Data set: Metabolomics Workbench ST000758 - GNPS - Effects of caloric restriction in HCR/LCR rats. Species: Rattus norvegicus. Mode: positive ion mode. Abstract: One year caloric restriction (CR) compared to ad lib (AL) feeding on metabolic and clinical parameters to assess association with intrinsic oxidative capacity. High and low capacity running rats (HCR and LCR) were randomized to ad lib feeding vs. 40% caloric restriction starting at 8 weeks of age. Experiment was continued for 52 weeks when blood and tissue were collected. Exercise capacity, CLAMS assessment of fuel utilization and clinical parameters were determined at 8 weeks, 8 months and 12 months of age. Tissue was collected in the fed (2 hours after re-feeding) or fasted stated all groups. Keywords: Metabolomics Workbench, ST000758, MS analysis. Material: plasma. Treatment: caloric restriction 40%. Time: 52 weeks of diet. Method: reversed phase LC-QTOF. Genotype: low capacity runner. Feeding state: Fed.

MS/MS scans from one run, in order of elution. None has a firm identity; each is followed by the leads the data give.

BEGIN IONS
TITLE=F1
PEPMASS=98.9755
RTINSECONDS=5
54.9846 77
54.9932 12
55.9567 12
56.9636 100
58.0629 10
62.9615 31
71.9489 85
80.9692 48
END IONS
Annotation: Reads as inorganic or metal-containing ion.

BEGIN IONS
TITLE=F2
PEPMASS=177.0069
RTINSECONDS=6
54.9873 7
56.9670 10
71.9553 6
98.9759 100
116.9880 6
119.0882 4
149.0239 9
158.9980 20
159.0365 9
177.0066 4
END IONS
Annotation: Reads as metal adduct ion.

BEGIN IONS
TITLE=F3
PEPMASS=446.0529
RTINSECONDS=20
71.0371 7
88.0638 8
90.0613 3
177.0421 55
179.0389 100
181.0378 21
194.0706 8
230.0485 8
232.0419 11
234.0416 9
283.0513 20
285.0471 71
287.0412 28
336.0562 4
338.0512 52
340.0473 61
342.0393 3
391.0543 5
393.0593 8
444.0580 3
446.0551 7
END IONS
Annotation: Reads as inorganic or metal-containing ion. This scan alone may not settle the call.

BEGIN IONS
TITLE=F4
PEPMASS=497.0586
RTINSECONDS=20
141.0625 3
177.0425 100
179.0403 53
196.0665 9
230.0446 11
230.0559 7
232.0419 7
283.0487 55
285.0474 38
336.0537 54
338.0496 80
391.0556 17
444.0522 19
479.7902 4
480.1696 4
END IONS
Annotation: Reads as inorganic or metal-containing ion. This scan alone may not settle the call.

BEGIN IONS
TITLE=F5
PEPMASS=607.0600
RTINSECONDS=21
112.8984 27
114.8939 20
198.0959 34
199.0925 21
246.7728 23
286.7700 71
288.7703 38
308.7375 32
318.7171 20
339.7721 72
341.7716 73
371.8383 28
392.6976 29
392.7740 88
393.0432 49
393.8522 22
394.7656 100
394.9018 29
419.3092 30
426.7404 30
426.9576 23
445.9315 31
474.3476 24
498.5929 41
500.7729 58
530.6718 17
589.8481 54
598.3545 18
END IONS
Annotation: Reads as inorganic or metal-containing ion. This scan alone may not settle the call.

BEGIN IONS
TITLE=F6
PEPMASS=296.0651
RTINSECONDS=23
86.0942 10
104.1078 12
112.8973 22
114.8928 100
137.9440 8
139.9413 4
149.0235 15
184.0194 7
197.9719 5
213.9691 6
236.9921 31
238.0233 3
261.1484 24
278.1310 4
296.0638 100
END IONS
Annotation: Losses from the precursor: C3H9N to 236.9921. Fragments with one fitting formula: 104.1078 C5H14NO+.

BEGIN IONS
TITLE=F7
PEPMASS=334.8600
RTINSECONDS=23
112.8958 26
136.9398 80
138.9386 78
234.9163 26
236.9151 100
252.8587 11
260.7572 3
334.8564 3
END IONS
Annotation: Reads as inorganic or metal-containing ion.

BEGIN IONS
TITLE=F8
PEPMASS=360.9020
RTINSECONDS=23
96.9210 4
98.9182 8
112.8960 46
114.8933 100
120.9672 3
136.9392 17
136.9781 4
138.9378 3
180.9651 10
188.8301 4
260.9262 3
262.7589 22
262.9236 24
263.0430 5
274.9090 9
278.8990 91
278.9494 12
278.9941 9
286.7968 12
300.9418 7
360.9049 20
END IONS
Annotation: Reads as inorganic or metal-containing ion.

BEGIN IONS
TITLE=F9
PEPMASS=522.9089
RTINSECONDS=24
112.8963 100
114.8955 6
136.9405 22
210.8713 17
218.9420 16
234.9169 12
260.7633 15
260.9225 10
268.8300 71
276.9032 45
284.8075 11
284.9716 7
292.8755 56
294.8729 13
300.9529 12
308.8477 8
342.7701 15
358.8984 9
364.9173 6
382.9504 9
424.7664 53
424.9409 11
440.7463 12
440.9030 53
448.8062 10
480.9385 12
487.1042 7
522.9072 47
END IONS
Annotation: Reads as inorganic or metal-containing ion.

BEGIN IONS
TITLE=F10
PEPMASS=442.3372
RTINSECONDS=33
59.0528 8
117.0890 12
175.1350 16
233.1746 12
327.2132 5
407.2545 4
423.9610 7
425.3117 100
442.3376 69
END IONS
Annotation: [M+NH4]+ of C21H44O8; probably PPG (7), CC(O)COC(C)COC(C)COC(C)COC(C)COC(C)COC(C)CO or a near isomer. Class: Organooxygen compounds.
Chance of each structure for C21H44O8 [M+NH4]+: PPG (7), CC(O)COC(C)COC(C)COC(C)COC(C)COC(C)COC(C)CO, p=0.41; CC(O)COCC(C)OCC(C)OCC(C)OCC(C)OCC(C)OCC(C)O, p=0.07; OCCCOCCCOCCCOCCCOCCCOCCCOCCCO, p=0.06; none of these, p=0.46
Peak formulas, by exact mass: 175.1350: C12H17N+•; 233.1746: C12H25O4+; 425.3117: C21H45O8+ loss of NH3; 442.3376: C21H48NO8+ precursor

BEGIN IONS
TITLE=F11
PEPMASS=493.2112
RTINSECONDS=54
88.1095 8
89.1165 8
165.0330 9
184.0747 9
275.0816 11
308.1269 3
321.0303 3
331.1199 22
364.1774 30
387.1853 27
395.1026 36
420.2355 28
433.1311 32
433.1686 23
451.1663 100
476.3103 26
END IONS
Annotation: Losses from the precursor: C3H6 to 451.1663. Tentative formulas, best first: C31H29N2O4+ (78% of fragment height).

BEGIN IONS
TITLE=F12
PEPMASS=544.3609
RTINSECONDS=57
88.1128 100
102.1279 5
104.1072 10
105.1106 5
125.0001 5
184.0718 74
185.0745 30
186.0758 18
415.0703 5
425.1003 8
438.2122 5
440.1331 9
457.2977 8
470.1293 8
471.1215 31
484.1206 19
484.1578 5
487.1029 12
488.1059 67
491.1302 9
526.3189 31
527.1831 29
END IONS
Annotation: Fragments with one fitting formula: 104.1072 C5H14NO+, 88.1128 C5H14N+.

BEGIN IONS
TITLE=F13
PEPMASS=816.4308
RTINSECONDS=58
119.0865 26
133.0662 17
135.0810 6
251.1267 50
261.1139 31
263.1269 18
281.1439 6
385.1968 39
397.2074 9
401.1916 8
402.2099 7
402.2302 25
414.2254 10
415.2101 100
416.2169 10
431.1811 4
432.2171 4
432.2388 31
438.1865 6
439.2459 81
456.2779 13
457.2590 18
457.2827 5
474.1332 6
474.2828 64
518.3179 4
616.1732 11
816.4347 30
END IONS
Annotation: Fragments with one fitting formula: 135.0810 C9H11O+, 119.0865 C9H11+.

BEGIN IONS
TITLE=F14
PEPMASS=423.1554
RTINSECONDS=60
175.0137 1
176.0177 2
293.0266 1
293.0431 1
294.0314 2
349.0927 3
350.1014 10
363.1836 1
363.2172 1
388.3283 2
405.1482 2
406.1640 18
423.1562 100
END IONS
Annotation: The ion is C23H28KO5+. This ion alone may not settle the call.

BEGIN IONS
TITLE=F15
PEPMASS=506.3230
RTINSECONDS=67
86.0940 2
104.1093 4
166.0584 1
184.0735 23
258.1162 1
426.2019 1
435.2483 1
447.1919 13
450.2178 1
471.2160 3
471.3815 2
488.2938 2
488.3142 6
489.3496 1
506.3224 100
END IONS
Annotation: Likely the lipid LPC 17:2 (C25H48NO7P, [M+H]+).
Peak formulas, by exact mass: 184.0735: C5H15NO4P+; 435.2483: C21H40O7P+ loss of C4H9N; 488.3142: C25H47NO6P+ loss of H2O; 506.3224: C25H49NO7P+ precursor

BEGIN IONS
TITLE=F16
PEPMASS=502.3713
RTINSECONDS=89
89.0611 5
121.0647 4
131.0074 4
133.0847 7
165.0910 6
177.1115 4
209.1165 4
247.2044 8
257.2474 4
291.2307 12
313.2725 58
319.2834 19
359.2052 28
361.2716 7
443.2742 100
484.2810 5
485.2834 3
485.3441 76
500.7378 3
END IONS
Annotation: Tentative composition C27H52NO7+.

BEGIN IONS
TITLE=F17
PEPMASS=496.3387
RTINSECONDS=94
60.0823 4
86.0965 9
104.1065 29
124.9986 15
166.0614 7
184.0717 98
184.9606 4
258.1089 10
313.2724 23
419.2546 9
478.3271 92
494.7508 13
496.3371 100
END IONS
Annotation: The ion is C24H51NO7P+. Class: Glycerophospholipids.
Peak formulas, by exact mass: 86.0965: C5H12N+; 104.1065: C5H14NO+; 258.1089: C8H21NO6P+; 313.2724: C19H37O3+; 419.2546: C21H40O6P+ loss of C3H11NO; 478.3271: C24H49NO6P+ loss of H2O; 496.3371: C24H51NO7P+ precursor

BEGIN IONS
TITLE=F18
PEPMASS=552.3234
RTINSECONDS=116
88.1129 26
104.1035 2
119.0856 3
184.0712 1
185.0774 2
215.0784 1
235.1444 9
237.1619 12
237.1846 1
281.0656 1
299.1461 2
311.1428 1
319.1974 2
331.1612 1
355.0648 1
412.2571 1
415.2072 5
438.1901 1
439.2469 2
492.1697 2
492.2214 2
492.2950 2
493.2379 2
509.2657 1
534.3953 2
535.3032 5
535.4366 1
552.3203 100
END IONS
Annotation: Fragments with one fitting formula: 119.0856 C9H11+, 88.1129 C5H14N+.

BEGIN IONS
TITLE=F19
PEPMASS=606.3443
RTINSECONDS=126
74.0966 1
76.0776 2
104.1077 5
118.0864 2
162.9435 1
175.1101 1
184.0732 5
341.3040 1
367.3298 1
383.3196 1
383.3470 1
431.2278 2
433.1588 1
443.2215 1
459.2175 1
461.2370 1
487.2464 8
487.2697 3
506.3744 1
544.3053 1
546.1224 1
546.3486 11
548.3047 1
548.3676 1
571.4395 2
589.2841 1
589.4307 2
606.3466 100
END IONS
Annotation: Fragments with one fitting formula: 118.0864 C5H12NO2+, 104.1077 C5H14NO+, 74.0966 C4H12N+. Commonly read as 104.1077 (choline), though other structures fit.
